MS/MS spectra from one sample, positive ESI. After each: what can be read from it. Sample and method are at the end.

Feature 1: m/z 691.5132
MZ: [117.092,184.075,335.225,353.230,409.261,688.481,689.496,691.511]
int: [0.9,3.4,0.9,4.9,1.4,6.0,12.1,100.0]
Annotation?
Ion C39H72NaO8+, likely [M+Na]+ of C39H72O8; structure open. tR 534 s.

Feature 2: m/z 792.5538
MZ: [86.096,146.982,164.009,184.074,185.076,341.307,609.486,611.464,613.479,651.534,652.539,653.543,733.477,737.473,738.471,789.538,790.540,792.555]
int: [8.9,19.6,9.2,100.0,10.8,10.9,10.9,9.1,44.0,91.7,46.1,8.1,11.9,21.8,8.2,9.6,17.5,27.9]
ann: ["C5H12N+",null,null,"C5H15NO4P+",null,"C21H41O3+",null,null,null,null,null,null,null,null,null,null,null,"precursor"]
What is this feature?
Best ion formula, uncertain: C45H79NO8P+. Likely class: Glycerophospholipids. Estimated probability 0.84. tR 535 s.

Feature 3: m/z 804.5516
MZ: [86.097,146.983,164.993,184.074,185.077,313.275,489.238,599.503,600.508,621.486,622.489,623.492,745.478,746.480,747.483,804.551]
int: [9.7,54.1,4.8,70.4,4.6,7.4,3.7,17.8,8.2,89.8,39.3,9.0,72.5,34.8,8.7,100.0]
ann: ["C5H12N+","C2H5NaO4P+","C2H7NaO5P+",null,null,"C19H37O3+","C25H39NaO6P+",null,null,null,null,null,"C41H71NaO8P+ (C3H9N lost)",null,null,"precursor"]
What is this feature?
Tentatively the lipid PC 36:4 (C44H80NO8P, [M+Na]+). Estimated probability 0.61. tR 541 s.

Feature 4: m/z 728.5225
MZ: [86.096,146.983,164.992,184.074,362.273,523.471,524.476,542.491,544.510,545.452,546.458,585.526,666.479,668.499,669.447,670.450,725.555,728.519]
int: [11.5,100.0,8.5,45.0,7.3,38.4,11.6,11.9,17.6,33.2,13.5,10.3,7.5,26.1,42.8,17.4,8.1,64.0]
ann: ["C5H12N+","C2H5NaO4P+",null,null,null,null,null,null,null,null,null,"C37H70NaO3+ (CH6NO5P lost)",null,"C36H72NNaO6P+ (C2H4O2 lost)","C35H67NaO8P+ (C3H9N lost)",null,null,"precursor"]
Best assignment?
Ion C38H76NNaO8P+, likely [M+Na]+ of C38H76NO8P; structure open. Likely class: Glycerophospholipids. Estimated probability 0.71. tR 541 s.

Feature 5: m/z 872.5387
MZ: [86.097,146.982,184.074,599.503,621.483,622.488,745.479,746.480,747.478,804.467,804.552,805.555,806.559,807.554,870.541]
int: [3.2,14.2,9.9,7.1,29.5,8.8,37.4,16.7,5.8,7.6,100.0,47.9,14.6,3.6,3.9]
ann: [null,"C2H5NaO4P+",null,null,null,null,null,null,null,null,null,null,null,null,null]
What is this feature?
Best ion formula, uncertain: C47H80NNaO10P+. Another ion of the same compound would help confirm this. Estimated probability 0.64. tR 546 s.

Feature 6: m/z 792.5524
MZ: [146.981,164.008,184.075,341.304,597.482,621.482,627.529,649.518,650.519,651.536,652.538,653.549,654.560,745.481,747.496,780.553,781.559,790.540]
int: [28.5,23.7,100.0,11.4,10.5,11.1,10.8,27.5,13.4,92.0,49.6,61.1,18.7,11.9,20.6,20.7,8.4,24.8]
ann: [null,null,"C5H15NO4P+",null,null,null,null,null,null,"C43H71O4+ (C2H8NO4P lost)",null,"C43H73O4+ (C2H6NO4P lost)",null,null,"C43H72O8P+ (C2H7N lost)",null,null,null]
What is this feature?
Best ion formula, uncertain: C45H79NO8P+. Likely class: Glycerophospholipids. Estimated probability 0.82. tR 564 s.

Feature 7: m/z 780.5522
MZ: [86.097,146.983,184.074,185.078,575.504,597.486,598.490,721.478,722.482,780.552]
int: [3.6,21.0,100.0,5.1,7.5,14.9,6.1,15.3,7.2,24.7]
ann: [null,"C2H5NaO4P+",null,null,null,null,null,"C39H71NaO8P+ (C3H9N lost)",null,"precursor"]
What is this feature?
Best ion formula, uncertain: C42H80NNaO8P+. Likely class: Glycerophospholipids. Estimated probability 0.62. tR 566 s.

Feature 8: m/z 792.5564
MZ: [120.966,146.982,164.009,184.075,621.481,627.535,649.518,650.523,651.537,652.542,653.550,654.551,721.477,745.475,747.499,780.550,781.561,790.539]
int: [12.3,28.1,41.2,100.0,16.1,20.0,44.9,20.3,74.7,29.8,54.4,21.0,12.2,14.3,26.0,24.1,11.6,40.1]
ann: [null,null,null,"C5H15NO4P+","C40H63NO4+•","C41H71O4+ (C4H8NO4P lost)",null,null,"C43H71O4+ (C2H8NO4P lost)",null,"C43H73O4+ (C2H6NO4P lost)",null,null,null,"C43H72O8P+ (C2H7N lost)",null,null,null]
What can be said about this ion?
Best ion formula, uncertain: C45H79NO8P+. Estimated probability 0.73. tR 566 s.

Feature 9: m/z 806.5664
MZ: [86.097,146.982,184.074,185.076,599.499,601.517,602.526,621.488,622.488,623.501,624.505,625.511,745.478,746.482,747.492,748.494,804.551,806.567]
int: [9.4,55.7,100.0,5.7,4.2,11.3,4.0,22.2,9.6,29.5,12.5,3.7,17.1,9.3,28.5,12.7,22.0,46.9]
ann: ["C5H12N+",null,"C5H15NO4P+",null,null,null,"C35H73NO4P+",null,null,null,null,null,null,null,null,null,null,"precursor"]
Identity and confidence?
Ion C46H81NO8P+, likely [M+H]+ of C46H80NO8P; structure open. A better scan would help confirm this. Estimated probability 0.87. tR 579 s.

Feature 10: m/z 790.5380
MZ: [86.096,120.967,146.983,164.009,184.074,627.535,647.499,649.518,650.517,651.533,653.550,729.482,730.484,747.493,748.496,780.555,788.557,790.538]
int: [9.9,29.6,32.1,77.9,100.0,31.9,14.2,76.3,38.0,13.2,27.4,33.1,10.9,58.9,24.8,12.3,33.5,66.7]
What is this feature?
Best ion formula, uncertain: C45H77NO8P+. tR 582 s.

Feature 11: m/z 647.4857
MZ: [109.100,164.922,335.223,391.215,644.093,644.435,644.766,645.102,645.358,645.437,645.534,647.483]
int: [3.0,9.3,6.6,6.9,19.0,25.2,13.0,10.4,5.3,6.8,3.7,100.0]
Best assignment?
Best ion formula, uncertain: C37H68NaO7+. A better scan would help confirm this. tR 582 s.

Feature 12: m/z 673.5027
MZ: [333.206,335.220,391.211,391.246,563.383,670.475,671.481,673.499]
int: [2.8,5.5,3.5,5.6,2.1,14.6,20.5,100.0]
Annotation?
Best ion formula, uncertain: C39H70NaO7+. A better scan would help confirm this. tR 584 s.

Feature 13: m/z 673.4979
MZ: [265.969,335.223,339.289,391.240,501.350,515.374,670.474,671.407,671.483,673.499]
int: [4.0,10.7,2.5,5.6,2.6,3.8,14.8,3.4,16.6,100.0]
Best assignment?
Best ion formula, uncertain: C39H70NaO7+. A better scan would help confirm this. tR 585 s.

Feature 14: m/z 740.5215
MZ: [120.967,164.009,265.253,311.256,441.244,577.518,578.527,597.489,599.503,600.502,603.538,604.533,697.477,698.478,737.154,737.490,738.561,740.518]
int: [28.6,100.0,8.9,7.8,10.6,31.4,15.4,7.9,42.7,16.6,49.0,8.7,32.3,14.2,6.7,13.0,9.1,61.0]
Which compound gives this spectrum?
Mass differences fit C2H8NO4P to 599.503. No formula scored well. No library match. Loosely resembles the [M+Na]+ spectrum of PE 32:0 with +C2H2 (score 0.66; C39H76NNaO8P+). tR 585 s.

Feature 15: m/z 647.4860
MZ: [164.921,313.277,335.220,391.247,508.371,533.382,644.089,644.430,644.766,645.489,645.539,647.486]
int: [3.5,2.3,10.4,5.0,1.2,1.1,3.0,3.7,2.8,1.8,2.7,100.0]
ann: [null,"C19H37O3+","C18H32NaO4+","C21H36NaO5+",null,"C30H54NaO6+ (C7H14O lost)",null,null,null,null,null,"precursor"]
Identity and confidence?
Best ion formula, uncertain: C37H68NaO7+. A better scan would help confirm this. Estimated probability 0.70. tR 587 s.

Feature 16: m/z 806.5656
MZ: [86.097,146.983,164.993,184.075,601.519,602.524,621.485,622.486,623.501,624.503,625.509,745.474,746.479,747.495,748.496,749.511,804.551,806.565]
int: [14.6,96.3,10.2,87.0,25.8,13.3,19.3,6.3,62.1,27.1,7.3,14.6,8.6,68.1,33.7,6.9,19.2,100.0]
ann: ["C5H12N+","C2H5NaO4P+","C2H7NaO5P+",null,null,null,null,null,null,null,null,null,null,"C41H73NaO8P+ (C3H9N lost)",null,"C41H75NaO8P+ (C3H7N lost)",null,"precursor"]
Annotation?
Best ion formula, uncertain: C44H82NNaO8P+. Likely class: Glycerophospholipids. Estimated probability 0.74. tR 587 s.

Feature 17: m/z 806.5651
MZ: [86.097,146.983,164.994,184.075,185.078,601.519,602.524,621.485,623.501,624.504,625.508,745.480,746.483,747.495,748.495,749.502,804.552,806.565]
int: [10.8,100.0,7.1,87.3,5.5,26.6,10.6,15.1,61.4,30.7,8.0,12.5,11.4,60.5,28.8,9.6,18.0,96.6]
ann: ["C5H12N+","C2H5NaO4P+","C2H7NaO5P+",null,null,null,null,null,null,null,null,null,null,"C41H73NaO8P+ (C3H9N lost)","C40H72NNaO8P+ (C4H10 lost)",null,null,"precursor"]
Annotation?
Best ion formula, uncertain: C44H82NNaO8P+. Likely class: Glycerophospholipids. Estimated probability 0.74. tR 589 s.

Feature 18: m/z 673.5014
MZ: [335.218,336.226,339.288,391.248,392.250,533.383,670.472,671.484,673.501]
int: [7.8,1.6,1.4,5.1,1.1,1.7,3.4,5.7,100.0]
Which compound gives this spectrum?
Best ion formula, uncertain: C39H70NaO7+. tR 590 s.

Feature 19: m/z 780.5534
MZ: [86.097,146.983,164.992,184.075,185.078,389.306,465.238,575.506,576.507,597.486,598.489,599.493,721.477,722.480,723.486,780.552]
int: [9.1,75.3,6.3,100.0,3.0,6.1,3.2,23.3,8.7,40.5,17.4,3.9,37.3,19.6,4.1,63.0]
ann: ["C5H12N+","C2H5NaO4P+","C2H7NaO5P+",null,null,null,null,null,null,null,null,null,"C39H71NaO8P+ (C3H9N lost)","C38H70NNaO8P+ (C4H10 lost)",null,"precursor"]
Annotation?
Best ion formula, uncertain: C42H80NNaO8P+. Likely class: Glycerophospholipids. Estimated probability 0.62. tR 596 s.

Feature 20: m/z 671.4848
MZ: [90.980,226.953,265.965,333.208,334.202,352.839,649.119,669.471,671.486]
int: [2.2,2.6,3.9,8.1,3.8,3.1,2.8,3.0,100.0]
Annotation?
Best ion formula, uncertain: C39H68NaO7+. A better scan would help confirm this. tR 597 s.

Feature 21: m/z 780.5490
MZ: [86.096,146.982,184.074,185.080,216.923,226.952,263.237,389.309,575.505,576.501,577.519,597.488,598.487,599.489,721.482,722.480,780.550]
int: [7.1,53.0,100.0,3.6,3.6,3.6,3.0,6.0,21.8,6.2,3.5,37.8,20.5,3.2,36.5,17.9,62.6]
ann: ["C5H12N+","C2H5NaO4P+",null,null,null,null,null,null,null,null,null,null,null,null,"C39H71NaO8P+ (C3H9N lost)","C38H70NNaO8P+ (C4H10 lost)","precursor"]
Identity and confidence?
Best ion formula, uncertain: C42H80NNaO8P+. Likely class: Glycerophospholipids. Estimated probability 0.62. tR 615 s.

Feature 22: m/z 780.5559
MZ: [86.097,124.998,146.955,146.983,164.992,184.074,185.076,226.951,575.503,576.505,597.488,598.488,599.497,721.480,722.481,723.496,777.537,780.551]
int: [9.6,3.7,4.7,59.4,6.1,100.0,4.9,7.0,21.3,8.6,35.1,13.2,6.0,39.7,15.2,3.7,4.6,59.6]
ann: ["C5H12N+",null,null,"C2H5NaO4P+","C2H7NaO5P+",null,null,null,null,null,null,null,null,"C39H71NaO8P+ (C3H9N lost)",null,null,null,"precursor"]
What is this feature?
Best ion formula, uncertain: C42H80NNaO8P+. Likely class: Glycerophospholipids. Estimated probability 0.62. tR 618 s.

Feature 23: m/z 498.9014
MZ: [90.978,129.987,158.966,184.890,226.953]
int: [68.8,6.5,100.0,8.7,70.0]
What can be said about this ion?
Probably not a sample metabolite as such: salt cluster ion, C7H3O10F6Na6+. Estimated probability 0.96. tR 636 s.

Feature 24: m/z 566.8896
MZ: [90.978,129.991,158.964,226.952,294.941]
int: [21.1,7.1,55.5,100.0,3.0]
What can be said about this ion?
Likely inorganic or metal-containing ion. Estimated probability 0.80. tR 637 s.

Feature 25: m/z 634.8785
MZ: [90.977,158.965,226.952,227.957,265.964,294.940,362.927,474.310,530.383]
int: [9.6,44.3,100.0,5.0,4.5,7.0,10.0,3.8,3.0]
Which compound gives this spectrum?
Likely inorganic or metal-containing ion. Estimated probability 0.80. tR 643 s.

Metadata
Organism or sample type: Mus musculus
Instrument: impact
Study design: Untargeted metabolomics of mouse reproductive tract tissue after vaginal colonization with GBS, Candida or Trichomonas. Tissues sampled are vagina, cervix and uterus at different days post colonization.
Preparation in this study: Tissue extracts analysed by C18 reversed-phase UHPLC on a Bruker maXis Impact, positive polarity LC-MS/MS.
Sample metadata: method: C18 RP-UHPLC positive maXis Impact; treatment: Trichomonas colonization; material: cervix
